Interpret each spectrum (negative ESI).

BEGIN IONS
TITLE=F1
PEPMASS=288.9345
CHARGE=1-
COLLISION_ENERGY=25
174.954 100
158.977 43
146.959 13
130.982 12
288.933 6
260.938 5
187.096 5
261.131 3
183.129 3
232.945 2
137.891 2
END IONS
Likely inorganic or metal-containing ion. (p = 0.80). RT 22.8 min.

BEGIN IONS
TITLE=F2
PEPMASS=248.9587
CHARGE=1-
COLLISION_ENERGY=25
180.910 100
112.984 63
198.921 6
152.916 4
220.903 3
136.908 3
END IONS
Likely inorganic or metal-containing ion. (p = 0.80) The spectrum may be mixed. RT 22.8 min.

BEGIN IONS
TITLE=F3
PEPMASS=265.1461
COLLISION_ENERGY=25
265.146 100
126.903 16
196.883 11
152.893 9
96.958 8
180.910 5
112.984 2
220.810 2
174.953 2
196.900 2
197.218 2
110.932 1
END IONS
Likely inorganic or metal-containing ion. (p = 0.80). RT 22.8 min.

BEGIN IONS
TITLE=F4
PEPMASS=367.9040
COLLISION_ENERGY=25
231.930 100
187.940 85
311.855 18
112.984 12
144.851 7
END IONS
Likely inorganic or metal-containing ion. (p = 0.80). RT 22.8 min.

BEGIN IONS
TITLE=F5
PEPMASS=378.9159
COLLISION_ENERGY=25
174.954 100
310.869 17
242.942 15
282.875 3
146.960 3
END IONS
Likely inorganic or metal-containing ion. (p = 0.80). RT 22.8 min.

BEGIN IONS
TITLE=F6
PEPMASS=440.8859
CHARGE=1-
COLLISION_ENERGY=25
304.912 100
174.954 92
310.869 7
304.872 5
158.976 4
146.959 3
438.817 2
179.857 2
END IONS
Likely inorganic or metal-containing ion. A better scan would help confirm this. (p = 0.78). RT 22.8 min.

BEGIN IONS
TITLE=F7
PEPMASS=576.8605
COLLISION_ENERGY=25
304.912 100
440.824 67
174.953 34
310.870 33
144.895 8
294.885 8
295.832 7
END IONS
Likely inorganic or metal-containing ion. (p = 0.80). RT 22.8 min.

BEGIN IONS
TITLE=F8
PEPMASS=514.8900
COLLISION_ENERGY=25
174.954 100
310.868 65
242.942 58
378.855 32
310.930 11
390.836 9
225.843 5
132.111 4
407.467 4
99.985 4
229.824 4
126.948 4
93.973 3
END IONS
Likely inorganic or metal-containing ion. (p = 0.80). RT 22.8 min.

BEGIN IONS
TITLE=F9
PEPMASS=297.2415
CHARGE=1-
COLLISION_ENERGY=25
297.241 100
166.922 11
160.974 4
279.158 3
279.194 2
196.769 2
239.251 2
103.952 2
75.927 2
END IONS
Ion formula C18H33O3-; adduct and structure open. A better scan would help confirm this. RT 22.9 min.

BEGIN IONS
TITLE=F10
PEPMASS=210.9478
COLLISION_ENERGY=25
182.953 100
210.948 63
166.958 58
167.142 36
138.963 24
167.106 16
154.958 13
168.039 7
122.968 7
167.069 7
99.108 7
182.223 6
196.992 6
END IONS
Likely inorganic or metal-containing ion. (p = 0.80). RT 22.9 min.

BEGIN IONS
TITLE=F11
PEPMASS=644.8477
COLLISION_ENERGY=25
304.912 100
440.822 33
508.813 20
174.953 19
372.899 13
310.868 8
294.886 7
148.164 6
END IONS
Likely inorganic or metal-containing ion. (p = 0.80). RT 22.9 min.

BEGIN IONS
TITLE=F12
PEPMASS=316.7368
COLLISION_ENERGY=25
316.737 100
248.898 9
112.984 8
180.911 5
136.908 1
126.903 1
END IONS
Likely inorganic or metal-containing ion. (p = 0.80). RT 22.9 min.

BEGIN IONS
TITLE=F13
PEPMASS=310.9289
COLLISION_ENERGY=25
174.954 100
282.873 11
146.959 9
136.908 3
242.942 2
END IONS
Likely inorganic or metal-containing ion. (p = 0.80). RT 22.9 min.

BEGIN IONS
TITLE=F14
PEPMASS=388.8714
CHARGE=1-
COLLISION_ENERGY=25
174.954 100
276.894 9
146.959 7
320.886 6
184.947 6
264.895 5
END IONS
Likely inorganic or metal-containing ion. (p = 0.80). RT 22.9 min.

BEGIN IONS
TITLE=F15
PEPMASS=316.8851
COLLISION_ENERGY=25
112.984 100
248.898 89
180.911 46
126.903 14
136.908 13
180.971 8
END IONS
Likely inorganic or metal-containing ion. (p = 0.80) The spectrum may be mixed. RT 22.9 min.

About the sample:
Species: Mus musculus
MS platform: Thermo Q Exactive Plus Orbitrap
Sample: genotype: LBP overexpression knock-in (LBP KI/KI); time: 16 weeks; material: liver; method: negative mode, reversed phase C18; treatment: normal diet; chromatography: Reversed phase; ACQUITY UPLC CSH C18 (100 x 2.1mm,1.7um)
Study: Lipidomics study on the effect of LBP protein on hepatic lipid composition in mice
